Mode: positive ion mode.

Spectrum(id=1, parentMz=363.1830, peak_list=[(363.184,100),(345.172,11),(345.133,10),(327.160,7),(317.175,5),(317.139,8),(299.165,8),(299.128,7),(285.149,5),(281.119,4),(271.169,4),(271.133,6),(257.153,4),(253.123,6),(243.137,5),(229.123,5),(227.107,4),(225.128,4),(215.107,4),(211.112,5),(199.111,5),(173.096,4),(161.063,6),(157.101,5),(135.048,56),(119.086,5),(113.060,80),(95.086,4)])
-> By mass alone: 157.101 C12H13+, 119.086 C9H11+, 113.060 C6H9O2+, 95.086 C7H11+. Ranked ion formulas (unconfirmed): C17H31O6S+, score 0.23. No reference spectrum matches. It comes off at 5.4 min.

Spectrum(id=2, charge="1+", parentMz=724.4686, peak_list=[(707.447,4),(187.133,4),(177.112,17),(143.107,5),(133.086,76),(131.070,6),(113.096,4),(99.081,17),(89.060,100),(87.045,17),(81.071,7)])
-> Best ion formula, uncertain: C32H70NO16+. Confidence 0.59. It comes off at 5.7 min.
Chance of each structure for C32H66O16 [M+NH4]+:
OCCOCCOCCOCCOCCOCCOCCOCCCCOCCOCCOCCOCCOCCOCCOCCO (in silico) 11%
CCOCCOCCOCCOCCOCCOCCOCCOCCOCCOCCOCCOCCOCCOCCOCCO 4%
none of these 85%
Annotated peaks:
177.112 = C8H17O4+
143.107 = C8H15O2+
133.086 = C6H13O3+
131.070 = C6H11O3+
113.096 = C7H13O+
99.081 = C6H11O+
89.060 = C4H9O2+
87.045 = C4H7O2+
81.071 = C6H9+

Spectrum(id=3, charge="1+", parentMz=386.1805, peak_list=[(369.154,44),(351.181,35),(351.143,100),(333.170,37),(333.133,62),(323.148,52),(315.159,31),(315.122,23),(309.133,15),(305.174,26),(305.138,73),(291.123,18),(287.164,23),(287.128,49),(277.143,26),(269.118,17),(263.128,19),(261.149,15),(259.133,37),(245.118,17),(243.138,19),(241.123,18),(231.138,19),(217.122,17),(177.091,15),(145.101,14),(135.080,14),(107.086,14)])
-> Likely formula C18H24O8 ([M+NH4]+, ion C18H28NO8+). It comes off at 5.4 min.

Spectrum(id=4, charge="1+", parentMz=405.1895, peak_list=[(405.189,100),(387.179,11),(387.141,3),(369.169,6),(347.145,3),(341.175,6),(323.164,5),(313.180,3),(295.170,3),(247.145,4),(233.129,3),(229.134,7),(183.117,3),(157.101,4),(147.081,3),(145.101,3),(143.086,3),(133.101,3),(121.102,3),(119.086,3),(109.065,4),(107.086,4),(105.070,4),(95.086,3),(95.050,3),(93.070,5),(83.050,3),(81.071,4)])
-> Neutral losses: 2 H2O to 369.169, CH2O2 + H2O to 341.175. By mass alone: 157.101 C12H13+, 147.081 C10H11O+, 145.101 C11H13+, 143.086 C11H11+, 133.101 C10H13+, 121.102 C9H13+, 119.086 C9H11+, 109.065 C7H9O+, 107.086 C8H11+, 105.070 C8H9+, 95.086 C7H11+, 95.050 C6H7O+, 93.070 C7H9+, 83.050 C5H7O+. No confident formula. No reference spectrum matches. It comes off at 6.0 min.

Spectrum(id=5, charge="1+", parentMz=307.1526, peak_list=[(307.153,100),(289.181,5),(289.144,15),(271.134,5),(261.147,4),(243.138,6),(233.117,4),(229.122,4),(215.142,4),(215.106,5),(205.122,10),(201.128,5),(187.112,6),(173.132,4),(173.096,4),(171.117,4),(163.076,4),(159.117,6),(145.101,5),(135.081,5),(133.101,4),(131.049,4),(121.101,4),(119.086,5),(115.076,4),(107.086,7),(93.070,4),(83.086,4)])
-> Neutral losses: H2O to 289.144, CH2O2 to 261.147, CH2O2 + H2O to 243.138, C6H10O5 to 145.101. By mass alone: 171.117 C13H15+, 159.117 C12H15+, 145.101 C11H13+, 135.081 C9H11O+, 133.101 C10H13+, 121.101 C9H13+, 119.086 C9H11+, 115.076 C6H11O2+, 107.086 C8H11+, 93.070 C7H9+, 83.086 C6H11+. Ranked ion formulas (unconfirmed): C16H20N4NaO+, score 0.11. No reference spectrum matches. It comes off at 5.7 min.

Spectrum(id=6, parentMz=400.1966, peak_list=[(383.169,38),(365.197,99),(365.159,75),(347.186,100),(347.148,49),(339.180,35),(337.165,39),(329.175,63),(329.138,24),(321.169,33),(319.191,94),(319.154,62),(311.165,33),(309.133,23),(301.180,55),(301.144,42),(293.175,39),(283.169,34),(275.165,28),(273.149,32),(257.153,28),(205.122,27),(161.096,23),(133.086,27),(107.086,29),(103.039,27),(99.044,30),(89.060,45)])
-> Likely formula C19H26O8 ([M+NH4]+, ion C19H30NO8+). It comes off at 5.9 min.

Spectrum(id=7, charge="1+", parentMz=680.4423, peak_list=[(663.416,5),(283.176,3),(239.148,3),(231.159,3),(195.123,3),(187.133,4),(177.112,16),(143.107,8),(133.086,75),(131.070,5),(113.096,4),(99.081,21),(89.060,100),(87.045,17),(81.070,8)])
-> Tentatively OCCOCCOCCOCCOCCOCCOCCCCOCCOCCOCCOCCOCCOCCOCCO or a related isomer (C30H62O15, [M+NH4]+). Class: Organooxygen compounds. Confidence 0.52. It comes off at 5.6 min.
Chance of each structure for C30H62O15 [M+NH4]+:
CCOCCOCCOCCOCCOCCOCCOCCOCCOCCOCCOCCOCCOCCOCCO 30%
OCCOCCOCCOCCOCCOCCOCCCCOCCOCCOCCOCCOCCOCCOCCO 17%
none of these 53%
Annotated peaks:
663.416 = C30H63O15+ loss of NH3
177.112 = C8H17O4+
143.107 = C8H15O2+
133.086 = C6H13O3+
131.070 = C6H11O3+
99.081 = C6H11O+
89.060 = C4H9O2+
87.045 = C4H7O2+
81.070 = C6H9+

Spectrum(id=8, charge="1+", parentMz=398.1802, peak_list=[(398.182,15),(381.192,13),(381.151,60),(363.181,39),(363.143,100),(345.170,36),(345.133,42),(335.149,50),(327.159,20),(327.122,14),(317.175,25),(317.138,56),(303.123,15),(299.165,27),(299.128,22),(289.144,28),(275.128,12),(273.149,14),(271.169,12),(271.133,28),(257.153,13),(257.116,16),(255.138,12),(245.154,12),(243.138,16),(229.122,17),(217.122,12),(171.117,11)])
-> Likely formula C19H24O8 ([M+NH4]+, ion C19H28NO8+). It comes off at 5.6 min.

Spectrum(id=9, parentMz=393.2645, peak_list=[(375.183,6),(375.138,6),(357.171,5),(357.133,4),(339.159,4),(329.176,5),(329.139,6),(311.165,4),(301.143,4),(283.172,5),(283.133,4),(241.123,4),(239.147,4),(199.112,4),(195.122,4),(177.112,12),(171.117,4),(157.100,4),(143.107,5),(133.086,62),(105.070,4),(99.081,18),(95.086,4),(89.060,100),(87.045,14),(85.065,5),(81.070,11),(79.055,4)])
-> Best ion formula, uncertain: C23H37O5+. Confidence 0.70. It comes off at 5.7 min.
Annotated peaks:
171.117 = C13H15+
143.107 = C8H15O2+
99.081 = C6H11O+
87.045 = C4H7O2+
85.065 = C5H9O+
81.070 = C6H9+
79.055 = C6H7+

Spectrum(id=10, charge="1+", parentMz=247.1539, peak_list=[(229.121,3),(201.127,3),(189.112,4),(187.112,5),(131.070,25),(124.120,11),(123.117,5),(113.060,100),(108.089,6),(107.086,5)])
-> Likely formula C12H22O5 ([M+H]+, ion C12H23O5+). Confidence 0.81. It comes off at 5.8 min.
Annotated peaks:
131.070 = C6H11O3+
123.117 = C9H15+
113.060 = C6H9O2+
107.086 = C8H11+

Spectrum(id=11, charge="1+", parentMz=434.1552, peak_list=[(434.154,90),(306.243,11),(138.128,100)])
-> By mass alone: 138.128 C9H16N+. Ranked ion formulas (unconfirmed): C20H24N3O8+, score 0.60. The first would be C20H23N3O8 as [M+H]+. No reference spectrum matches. It comes off at 5.8 min.

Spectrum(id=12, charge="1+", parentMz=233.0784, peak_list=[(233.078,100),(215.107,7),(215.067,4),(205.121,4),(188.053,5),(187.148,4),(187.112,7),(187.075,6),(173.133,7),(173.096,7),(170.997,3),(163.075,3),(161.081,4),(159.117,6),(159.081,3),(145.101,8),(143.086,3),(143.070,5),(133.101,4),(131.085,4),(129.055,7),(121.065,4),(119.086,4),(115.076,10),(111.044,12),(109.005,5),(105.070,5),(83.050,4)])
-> Likely formula C11H14O4 ([M+Na]+, ion C11H14NaO4+). Confidence 0.84. It comes off at 5.9 min.
Annotated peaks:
233.078 = C11H14NaO4+ (precursor)
163.075 = C10H11O2+ loss of CH3NaO2
161.081 = C7H13O4+ loss of C4HNa
159.081 = C11H11O+ loss of H3NaO3
143.070 = C7H11O3+ loss of C4H3NaO
131.085 = C10H11+
129.055 = C6H9O3+
121.065 = C8H9O+
119.086 = C9H11+
115.076 = C6H11O2+
111.044 = C6H7O2+
105.070 = C8H9+
83.050 = C5H7O+

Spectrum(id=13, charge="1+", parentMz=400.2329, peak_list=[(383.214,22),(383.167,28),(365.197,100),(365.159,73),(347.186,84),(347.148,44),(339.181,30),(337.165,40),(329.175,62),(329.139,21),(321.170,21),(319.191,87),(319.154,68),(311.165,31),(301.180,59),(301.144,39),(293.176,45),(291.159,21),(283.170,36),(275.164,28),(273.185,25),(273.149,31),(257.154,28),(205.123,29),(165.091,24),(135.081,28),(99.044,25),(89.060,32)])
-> Likely formula C20H30O7 ([M+NH4]+, ion C20H34NO7+). Confidence 0.90. It comes off at 6.0 min.
Annotated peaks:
365.197 = C20H29O6+ loss of H2O + NH3
347.186 = C20H27O5+ loss of 2 H2O + NH3
339.181 = C18H27O6+ loss of C2H7NO
337.165 = C18H25O6+ loss of C2H9NO
329.175 = C20H25O4+ loss of H9NO3
321.170 = C18H25O5+ loss of C2H9NO2
319.191 = C19H27O4+ loss of CH7NO3
319.154 = C18H23O5+ loss of C2H11NO2
311.165 = C20H23O3+ loss of H11NO4
301.180 = C19H25O3+ loss of CH9NO4
301.144 = C18H21O4+ loss of C2H13NO3
293.176 = C17H25O4+
291.159 = C17H23O4+
283.170 = C19H23O2+
275.164 = C17H23O3+
273.185 = C18H25O2+
273.149 = C17H21O3+
257.154 = C17H21O2+
205.123 = C13H17O2+
165.091 = C10H13O2+
135.081 = C9H11O+
99.044 = C5H7O2+
89.060 = C4H9O2+

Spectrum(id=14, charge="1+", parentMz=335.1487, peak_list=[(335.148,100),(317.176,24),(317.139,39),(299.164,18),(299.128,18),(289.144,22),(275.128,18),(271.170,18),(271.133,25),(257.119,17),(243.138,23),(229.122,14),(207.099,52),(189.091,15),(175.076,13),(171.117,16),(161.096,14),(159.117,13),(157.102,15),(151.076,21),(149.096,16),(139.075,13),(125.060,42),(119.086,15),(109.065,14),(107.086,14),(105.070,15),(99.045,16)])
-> Neutral losses: H2O to 317.139, CH2O2 to 289.144, C2H4O2 to 275.128, CH2O2 + H2O to 271.133. By mass alone: 171.117 C13H15+, 157.102 C12H13+, 149.096 C10H13O+, 125.060 C7H9O2+, 119.086 C9H11+, 109.065 C7H9O+, 107.086 C8H11+, 105.070 C8H9+, 99.045 C5H7O2+. No confident formula. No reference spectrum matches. It comes off at 5.9 min.

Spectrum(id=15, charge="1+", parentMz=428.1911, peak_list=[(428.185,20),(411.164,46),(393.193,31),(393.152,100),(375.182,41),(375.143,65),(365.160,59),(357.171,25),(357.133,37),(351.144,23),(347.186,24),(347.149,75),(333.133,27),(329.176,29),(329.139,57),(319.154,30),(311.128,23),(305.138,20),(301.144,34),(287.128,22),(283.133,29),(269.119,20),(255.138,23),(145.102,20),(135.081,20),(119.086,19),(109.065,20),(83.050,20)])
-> Likely formula C20H26O9 ([M+NH4]+, ion C20H30NO9+). Confidence 0.94. It comes off at 5.4 min.
Annotated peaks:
365.160 = C19H25O7+ loss of CH5NO2
351.144 = C18H23O7+ loss of C2H7NO2
347.149 = C19H23O6+ loss of CH7NO3
329.139 = C19H21O5+ loss of CH9NO4
319.154 = C18H23O5+
311.128 = C19H19O4+
301.144 = C18H21O4+
287.128 = C17H19O4+
283.133 = C18H19O3+
269.119 = C17H17O3+
255.138 = C17H19O2+
145.102 = C11H13+
135.081 = C9H11O+
119.086 = C9H11+
109.065 = C7H9O+
83.050 = C5H7O+

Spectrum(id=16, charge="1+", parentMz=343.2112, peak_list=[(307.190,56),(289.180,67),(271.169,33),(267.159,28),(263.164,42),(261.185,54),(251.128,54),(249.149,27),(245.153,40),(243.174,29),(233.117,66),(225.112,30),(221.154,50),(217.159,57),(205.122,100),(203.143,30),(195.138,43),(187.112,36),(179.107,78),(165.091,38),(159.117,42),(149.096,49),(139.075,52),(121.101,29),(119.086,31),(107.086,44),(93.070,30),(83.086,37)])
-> Likely formula C18H30O6 ([M+H]+, ion C18H31O6+). Confidence 0.91. It comes off at 5.5 min.
Annotated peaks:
271.169 = C18H23O2+ loss of H8O4
267.159 = C15H23O4+ loss of C3H8O2
263.164 = C16H23O3+ loss of C2H8O3
261.185 = C17H25O2+ loss of CH6O4
249.149 = C15H21O3+ loss of C3H10O3
245.153 = C16H21O2+ loss of C2H10O4
243.174 = C17H23O+
221.154 = C14H21O2+
217.159 = C15H21O+
195.138 = C12H19O2+
187.112 = C13H15O+
179.107 = C11H15O2+
165.091 = C10H13O2+
159.117 = C12H15+
149.096 = C10H13O+
139.075 = C8H11O2+
121.101 = C9H13+
119.086 = C9H11+
107.086 = C8H11+
93.070 = C7H9+
83.086 = C6H11+

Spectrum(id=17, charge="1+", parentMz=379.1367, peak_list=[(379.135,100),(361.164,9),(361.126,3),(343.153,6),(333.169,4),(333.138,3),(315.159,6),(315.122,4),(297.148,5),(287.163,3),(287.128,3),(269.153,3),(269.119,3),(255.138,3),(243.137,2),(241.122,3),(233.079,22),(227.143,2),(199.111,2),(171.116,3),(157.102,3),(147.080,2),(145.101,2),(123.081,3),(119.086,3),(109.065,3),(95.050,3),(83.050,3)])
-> Neutral losses: CH2O2 + H2O to 315.122. By mass alone: 157.102 C12H13+, 145.101 C11H13+, 123.081 C8H11O+, 119.086 C9H11+, 109.065 C7H9O+, 95.050 C6H7O+, 83.050 C5H7O+. No confident formula. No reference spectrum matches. It comes off at 5.5 min.

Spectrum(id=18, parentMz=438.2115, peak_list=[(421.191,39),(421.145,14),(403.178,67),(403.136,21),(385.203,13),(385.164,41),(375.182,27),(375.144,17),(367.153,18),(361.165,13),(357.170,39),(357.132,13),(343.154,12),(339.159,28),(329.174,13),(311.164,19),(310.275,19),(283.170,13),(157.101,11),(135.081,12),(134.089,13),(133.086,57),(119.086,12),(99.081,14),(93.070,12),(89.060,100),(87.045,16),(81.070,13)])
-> Likely formula C22H28O8 ([M+NH4]+, ion C22H32NO8+). Confidence 0.73. It comes off at 6.0 min.
Annotated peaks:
375.182 = C21H27O6+ loss of CH5NO2
375.144 = C20H23O7+ loss of C2H9NO
361.165 = C20H25O6+ loss of C2H7NO2
357.170 = C21H25O5+ loss of CH7NO3
343.154 = C20H23O5+ loss of C2H9NO3
311.164 = C20H23O3+
283.170 = C19H23O2+
157.101 = C12H13+
135.081 = C9H11O+
133.086 = C6H13O3+
119.086 = C9H11+
99.081 = C6H11O+
93.070 = C7H9+
89.060 = C4H9O2+
87.045 = C4H7O2+
81.070 = C6H9+

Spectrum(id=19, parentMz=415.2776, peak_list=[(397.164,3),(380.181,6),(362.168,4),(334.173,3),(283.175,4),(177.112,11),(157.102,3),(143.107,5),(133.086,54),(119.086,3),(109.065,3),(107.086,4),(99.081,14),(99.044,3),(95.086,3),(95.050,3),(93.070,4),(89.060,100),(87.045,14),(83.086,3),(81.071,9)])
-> By mass alone: 143.107 C8H15O2+, 133.086 C6H13O3+, 99.081 C6H11O+, 89.060 C4H9O2+, 87.045 C4H7O2+, 81.071 C6H9+. No confident formula. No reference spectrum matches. It comes off at 5.8 min.

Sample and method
Source given for the study: environmental samples
Instrument: Q Exactive
Preparation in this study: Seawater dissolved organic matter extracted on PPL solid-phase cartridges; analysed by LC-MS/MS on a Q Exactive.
Extract: PPL solid phase extraction
Material: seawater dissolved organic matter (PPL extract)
Setting: coastal survey (SMART)
Study: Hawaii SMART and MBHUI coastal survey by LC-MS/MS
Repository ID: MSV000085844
